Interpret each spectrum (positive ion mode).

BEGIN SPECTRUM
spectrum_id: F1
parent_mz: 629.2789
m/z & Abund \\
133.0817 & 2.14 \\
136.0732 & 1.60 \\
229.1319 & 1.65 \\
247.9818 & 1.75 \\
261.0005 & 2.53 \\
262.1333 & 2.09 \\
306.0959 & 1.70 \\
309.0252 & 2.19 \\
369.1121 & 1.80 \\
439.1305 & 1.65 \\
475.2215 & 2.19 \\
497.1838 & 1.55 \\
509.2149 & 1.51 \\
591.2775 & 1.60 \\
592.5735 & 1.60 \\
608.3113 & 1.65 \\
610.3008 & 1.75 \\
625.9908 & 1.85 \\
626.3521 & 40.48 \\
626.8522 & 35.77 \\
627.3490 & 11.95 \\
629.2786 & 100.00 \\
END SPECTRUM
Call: Best ion formula, uncertain: C28H46NaO14+. Another ion of the same compound would help confirm this. RT = 223 s

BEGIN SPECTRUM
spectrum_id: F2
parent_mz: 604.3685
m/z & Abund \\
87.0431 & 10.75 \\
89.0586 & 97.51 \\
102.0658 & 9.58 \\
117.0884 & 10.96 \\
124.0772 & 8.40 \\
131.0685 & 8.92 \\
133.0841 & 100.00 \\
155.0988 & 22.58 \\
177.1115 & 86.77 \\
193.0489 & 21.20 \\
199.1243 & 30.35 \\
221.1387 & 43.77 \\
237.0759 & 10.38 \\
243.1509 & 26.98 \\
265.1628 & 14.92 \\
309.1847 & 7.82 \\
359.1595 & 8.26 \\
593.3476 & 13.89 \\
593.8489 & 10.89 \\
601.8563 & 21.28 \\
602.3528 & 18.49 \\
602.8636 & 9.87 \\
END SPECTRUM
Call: The ion is C30H54NO11+. A better scan would help confirm this. RT = 224 s.
Peak assignments: 87.0431: C4H7O2+; 89.0586: C4H9O2+; 177.1115: C8H17O4+; 193.0489: C10H9O4+; 221.1387: C10H21O5+; 237.0759: C12H13O5+; 265.1628: C12H25O6+; 309.1847: C21H25O2+

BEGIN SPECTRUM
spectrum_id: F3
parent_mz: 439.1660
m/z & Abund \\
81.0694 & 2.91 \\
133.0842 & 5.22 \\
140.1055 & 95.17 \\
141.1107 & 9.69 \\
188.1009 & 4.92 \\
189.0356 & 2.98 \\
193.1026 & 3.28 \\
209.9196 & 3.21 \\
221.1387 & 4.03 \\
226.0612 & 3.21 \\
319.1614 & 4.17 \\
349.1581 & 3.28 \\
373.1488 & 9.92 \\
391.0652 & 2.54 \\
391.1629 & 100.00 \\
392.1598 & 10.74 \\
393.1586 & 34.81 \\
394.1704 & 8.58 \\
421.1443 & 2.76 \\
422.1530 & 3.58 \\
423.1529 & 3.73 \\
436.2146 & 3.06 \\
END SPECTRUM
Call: Neutral losses: CH2O2 to 393.1586, CH4S to 391.1629. RT = 224 s

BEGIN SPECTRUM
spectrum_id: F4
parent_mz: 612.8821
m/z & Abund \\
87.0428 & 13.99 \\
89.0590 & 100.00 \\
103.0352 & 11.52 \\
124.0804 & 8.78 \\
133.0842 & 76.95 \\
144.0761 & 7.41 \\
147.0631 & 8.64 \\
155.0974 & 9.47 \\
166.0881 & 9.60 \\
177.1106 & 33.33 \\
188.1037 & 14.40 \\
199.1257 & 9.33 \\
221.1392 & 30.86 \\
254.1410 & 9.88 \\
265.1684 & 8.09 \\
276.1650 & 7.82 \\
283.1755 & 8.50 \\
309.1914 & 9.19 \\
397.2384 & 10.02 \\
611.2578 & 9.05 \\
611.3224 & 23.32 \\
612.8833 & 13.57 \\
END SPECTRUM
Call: Low-mass fragments fit 144.0761 C5H10N3O2+, 89.0590 C4H9O2+. Commonly read as 89.0590 (polyethylene glycol unit), though other structures fit. RT = 225 s

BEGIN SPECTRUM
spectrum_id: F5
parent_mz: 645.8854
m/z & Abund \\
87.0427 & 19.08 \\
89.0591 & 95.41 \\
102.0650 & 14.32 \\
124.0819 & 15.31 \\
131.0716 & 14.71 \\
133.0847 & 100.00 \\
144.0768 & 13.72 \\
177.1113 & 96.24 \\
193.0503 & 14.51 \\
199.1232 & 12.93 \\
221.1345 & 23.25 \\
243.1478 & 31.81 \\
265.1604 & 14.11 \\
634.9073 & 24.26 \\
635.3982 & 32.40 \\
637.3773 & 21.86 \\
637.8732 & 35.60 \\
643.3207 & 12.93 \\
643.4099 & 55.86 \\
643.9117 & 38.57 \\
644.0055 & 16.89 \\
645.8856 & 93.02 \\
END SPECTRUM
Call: Low-mass fragments fit 102.0650 C3H8N3O+, 89.0591 C4H9O2+. Commonly read as 89.0591 (polyethylene glycol unit), though other structures fit. RT = 227 s

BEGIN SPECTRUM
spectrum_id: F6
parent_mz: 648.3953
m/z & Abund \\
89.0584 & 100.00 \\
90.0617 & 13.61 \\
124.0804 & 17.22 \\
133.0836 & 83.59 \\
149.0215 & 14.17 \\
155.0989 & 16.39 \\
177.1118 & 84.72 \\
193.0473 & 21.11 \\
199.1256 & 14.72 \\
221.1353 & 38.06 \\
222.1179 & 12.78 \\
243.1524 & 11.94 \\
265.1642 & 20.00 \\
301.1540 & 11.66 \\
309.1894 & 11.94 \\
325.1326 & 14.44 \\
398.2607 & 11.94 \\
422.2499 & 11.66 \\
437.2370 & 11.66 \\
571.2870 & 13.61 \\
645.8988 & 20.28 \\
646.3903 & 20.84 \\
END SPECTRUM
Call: Best ion formula, uncertain: C32H58NO12+. A better scan would help confirm this. RT = 229 s

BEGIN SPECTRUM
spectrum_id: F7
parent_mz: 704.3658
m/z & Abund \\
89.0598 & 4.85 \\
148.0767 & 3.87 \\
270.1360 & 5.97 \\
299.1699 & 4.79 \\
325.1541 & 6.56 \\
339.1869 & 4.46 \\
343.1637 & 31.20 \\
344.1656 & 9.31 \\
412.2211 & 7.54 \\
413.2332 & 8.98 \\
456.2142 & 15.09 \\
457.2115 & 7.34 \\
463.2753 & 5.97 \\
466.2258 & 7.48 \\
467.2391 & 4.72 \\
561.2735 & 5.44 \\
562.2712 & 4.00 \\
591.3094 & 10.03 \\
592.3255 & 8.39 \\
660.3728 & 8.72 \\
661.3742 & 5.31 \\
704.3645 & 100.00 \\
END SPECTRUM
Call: Neutral losses: CO2 to 660.3728. Low-mass fragments fit 89.0598 C4H9O2+. Commonly read as 89.0598 (polyethylene glycol unit), though other structures fit. RT = 229 s

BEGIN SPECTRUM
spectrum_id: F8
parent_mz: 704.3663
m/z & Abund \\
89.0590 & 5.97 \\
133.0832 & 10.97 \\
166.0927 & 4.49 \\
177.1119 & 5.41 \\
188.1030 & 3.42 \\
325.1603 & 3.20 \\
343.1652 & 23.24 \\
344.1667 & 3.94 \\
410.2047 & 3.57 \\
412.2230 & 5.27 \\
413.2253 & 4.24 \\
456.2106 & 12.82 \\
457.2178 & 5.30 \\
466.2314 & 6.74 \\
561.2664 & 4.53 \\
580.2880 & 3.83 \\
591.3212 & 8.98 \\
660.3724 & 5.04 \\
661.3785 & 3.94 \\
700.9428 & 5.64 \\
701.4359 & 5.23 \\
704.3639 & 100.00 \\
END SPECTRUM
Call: Neutral losses: CO2 to 660.3724. Low-mass fragments fit 89.0590 C4H9O2+. Commonly read as 89.0590 (polyethylene glycol unit), though other structures fit. RT = 231 s

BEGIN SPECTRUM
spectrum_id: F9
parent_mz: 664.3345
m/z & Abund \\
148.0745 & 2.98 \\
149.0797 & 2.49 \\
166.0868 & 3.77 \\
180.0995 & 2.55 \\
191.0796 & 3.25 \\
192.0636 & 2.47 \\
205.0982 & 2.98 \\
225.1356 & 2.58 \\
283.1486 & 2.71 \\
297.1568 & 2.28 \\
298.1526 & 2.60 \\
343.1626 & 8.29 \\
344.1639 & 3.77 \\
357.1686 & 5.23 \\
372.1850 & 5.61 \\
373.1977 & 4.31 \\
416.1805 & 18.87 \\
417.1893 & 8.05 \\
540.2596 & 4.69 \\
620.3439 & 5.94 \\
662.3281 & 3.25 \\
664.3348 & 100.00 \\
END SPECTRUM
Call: Neutral losses: CO2 to 620.3439. Low-mass fragments fit 166.0868 C9H12NO2+. RT = 233 s

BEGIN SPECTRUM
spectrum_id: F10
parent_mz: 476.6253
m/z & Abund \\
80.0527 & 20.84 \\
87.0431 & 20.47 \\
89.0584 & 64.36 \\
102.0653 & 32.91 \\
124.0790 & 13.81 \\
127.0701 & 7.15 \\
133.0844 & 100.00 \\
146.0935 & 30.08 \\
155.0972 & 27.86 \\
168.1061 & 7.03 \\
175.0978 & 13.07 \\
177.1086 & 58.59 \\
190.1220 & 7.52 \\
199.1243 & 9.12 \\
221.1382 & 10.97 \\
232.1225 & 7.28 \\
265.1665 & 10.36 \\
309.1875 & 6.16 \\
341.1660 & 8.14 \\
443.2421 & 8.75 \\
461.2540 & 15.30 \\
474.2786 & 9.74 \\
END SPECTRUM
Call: Low-mass fragments fit 102.0653 C3H8N3O+, 87.0431 C4H7O2+. RT = 233 s

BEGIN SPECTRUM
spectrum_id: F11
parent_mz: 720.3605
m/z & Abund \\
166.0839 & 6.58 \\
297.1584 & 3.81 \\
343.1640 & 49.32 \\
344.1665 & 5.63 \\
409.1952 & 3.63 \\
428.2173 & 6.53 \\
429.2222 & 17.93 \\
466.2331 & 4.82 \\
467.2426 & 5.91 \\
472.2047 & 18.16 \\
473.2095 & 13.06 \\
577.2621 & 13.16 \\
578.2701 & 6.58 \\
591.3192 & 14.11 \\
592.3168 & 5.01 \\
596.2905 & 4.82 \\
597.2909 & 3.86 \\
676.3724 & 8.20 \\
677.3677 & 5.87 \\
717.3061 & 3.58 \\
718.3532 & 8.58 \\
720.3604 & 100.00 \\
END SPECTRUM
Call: Neutral losses: CO2 to 676.3724, C5H7NO3 to 591.3192. RT = 235 s

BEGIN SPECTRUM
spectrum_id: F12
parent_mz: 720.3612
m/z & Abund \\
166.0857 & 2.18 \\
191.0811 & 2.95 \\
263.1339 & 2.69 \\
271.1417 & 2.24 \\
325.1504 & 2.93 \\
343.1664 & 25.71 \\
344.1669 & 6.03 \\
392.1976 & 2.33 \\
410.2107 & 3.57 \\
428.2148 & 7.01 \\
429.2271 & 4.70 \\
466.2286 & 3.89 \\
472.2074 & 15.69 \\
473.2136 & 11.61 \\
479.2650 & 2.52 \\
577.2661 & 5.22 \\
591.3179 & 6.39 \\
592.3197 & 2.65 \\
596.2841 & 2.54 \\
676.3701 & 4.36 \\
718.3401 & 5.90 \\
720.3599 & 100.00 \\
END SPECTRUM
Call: Neutral losses: CO2 to 676.3701, C5H7NO3 to 591.3179. RT = 235 s

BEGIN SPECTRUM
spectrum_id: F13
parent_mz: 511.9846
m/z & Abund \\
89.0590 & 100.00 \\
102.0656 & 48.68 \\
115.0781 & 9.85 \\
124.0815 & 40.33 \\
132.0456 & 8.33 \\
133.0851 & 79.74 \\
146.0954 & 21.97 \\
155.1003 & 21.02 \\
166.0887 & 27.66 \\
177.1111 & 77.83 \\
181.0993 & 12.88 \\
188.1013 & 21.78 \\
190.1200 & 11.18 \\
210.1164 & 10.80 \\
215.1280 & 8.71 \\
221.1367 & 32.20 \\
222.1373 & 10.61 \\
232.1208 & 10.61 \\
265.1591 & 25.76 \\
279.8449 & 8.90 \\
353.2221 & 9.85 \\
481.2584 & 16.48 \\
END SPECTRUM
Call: Low-mass fragments fit 146.0954 C10H12N+, 102.0656 C3H8N3O+, 89.0590 C4H9O2+. Commonly read as 89.0590 (polyethylene glycol unit), though other structures fit. RT = 236 s

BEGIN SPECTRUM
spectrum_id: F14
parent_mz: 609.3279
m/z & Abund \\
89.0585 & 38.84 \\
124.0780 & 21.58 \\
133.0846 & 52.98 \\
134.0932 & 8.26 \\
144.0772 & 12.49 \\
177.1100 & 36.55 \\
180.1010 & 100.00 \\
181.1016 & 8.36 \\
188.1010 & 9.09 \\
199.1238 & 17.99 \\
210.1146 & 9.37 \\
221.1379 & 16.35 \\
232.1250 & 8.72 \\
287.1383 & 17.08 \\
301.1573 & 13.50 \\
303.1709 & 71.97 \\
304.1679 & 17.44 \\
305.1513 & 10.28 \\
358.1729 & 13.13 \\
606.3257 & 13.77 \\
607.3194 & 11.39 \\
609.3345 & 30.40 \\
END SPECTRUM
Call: Likely formula C33H44N4O7 ([M+H]+, ion C33H45N4O7+). RT = 243 s.
Peak assignments: 144.0772: C5H10N3O2+; 180.1010: C10H14NO2+; 199.1238: C13H15N2+; 287.1383: C16H19N2O3+; 301.1573: C22H21O+; 303.1709: C17H23N2O3+; 304.1679: C21H22NO+; 358.1729: C16H26N2O7+•

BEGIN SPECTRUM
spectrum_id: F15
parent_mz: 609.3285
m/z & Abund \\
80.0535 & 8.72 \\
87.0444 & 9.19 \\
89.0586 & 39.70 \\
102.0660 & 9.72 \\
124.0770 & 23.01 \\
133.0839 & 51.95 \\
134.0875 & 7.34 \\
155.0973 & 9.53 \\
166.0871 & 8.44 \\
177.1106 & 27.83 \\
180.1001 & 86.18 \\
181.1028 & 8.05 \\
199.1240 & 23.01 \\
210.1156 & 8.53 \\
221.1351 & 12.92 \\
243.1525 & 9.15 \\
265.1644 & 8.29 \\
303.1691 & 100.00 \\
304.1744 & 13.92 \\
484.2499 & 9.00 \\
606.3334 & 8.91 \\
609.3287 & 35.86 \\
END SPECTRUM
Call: Best ion formula, uncertain: C33H45N4O7+. A better scan would help confirm this. RT = 243 s.
Peak assignments: 87.0444: C4H7O2+; 102.0660: C3H8N3O+; 180.1001: C8H12N4O+•; 303.1691: C17H23N2O3+; 484.2499: C31H34NO4+ (loss of C2H11N3O3); 609.3287: C33H45N4O7+ precursor

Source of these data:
Species: Homo sapiens
Acquired on: maXis impact HD
Material: stool (fecal swab)
Method: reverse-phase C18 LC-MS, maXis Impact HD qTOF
Extract: 90% ethanol-water
Project: American Gut Phase 1 - Metabolomics
MassIVE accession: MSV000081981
